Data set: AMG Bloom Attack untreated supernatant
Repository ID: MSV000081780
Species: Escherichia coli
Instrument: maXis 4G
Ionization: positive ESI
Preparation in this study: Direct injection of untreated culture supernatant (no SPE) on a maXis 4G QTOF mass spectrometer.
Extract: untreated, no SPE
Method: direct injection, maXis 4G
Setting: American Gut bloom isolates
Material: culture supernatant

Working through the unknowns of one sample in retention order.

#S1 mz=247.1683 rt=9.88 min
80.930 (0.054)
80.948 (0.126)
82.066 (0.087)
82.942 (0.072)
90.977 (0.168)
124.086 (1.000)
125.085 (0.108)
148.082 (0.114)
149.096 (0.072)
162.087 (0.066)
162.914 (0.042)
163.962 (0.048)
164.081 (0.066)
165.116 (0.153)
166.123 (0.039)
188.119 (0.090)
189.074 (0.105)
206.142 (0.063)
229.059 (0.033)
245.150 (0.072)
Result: Ion formula probably C12H19N6+. A better scan would help confirm this.
Peaks:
- 82.066 C5H8N+
- 124.086 C6H10N3+
- 188.119 C11H14N3+ (loss of CH5N3)

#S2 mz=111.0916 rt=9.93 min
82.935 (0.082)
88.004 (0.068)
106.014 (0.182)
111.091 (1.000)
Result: Ion formula probably C6H11N2+.

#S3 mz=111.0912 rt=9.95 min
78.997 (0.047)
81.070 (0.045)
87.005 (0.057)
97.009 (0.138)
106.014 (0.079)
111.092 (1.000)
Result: Ion formula probably C6H11N2+.
